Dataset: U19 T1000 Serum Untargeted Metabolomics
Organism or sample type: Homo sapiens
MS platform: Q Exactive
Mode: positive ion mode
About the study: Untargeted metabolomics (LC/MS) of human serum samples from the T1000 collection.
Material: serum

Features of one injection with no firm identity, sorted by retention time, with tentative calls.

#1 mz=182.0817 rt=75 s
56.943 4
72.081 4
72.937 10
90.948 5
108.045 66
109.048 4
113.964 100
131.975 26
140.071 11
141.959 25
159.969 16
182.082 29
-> Best ion formula, uncertain: C9H12NO3+. Some main peaks are unassigned, so the spectrum may be mixed.

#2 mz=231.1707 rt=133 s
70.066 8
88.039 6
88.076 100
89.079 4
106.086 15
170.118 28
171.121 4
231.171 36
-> Likely formula C11H22N2O3 ([M+H]+, ion C11H23N2O3+). (p = 0.89).
Candidates for C11H22N2O3 [M+H]+, with the chance of each: O=C(NC1CCCCC1)OCCNCCO (in silico) 12%; 3-cyclohexyl-1,1-bis(2-hydroxyethyl)urea, O=C(NC1CCCCC1)N(CCO)CCO 9%; not listed 79%
Fragment ions: 231.171 = C11H23N2O3+ (precursor); 170.118 = C9H16NO2+ (loss of C2H7NO); 106.086 = C4H12NO2+ (loss of C7H11NO); 88.076 = C4H10NO+ (loss of C7H13NO2); 88.039 = C3H6NO2+ (loss of C8H17NO); 70.066 = C4H8N+ (loss of C7H15NO3)

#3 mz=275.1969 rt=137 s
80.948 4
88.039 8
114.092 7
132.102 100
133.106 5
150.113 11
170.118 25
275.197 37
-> [M+H]+ of C13H26N2O4; best candidate, uncertain: 2-[bis(2-hydroxyethyl)amino]ethyl N-cyclohexylcarbamate, O=C(NC1CCCCC1)OCCN(CCO)CCO. (p = 0.67).
Candidates for C13H26N2O4 [M+H]+, with the chance of each: 2-[bis(2-hydroxyethyl)amino]ethyl N-cyclohexylcarbamate, O=C(NC1CCCCC1)OCCN(CCO)CCO 67%; not listed 33%
Fragment ions: 275.197 = C13H27N2O4+ (precursor); 170.118 = C9H16NO2+ (loss of C4H11NO2); 150.113 = C6H16NO3+ (loss of C7H11NO); 132.102 = C6H14NO2+ (loss of C7H13NO2); 114.092 = C6H12NO+ (loss of C7H15NO3); 88.039 = C3H6NO2+ (loss of C10H21NO2)

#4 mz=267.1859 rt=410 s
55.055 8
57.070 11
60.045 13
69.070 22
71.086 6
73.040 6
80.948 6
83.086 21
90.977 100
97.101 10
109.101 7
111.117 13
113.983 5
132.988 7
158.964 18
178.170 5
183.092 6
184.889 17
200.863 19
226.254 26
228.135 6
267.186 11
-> Small ions: 111.117 C8H15+, 109.101 C8H13+, 97.101 C7H13+, 83.086 C6H11+, 71.086 C5H11+, 69.070 C5H9+, 60.045 C2H6NO+, 57.070 C4H9+, 55.055 C4H7+. No confident formula. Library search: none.

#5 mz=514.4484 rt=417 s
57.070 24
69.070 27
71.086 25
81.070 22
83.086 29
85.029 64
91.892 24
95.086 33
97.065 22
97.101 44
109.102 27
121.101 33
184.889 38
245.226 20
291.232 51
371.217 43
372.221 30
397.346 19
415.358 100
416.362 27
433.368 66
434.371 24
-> Small ions: 121.101 C9H13+, 109.102 C8H13+, 97.101 C7H13+, 97.065 C6H9O+, 95.086 C7H11+, 85.029 C4H5O2+, 83.086 C6H11+, 81.070 C6H9+, 71.086 C5H11+, 69.070 C5H9+, 57.070 C4H9+. Tentative formulas, best first: C30H60NO5+ (66% of fragment height). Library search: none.
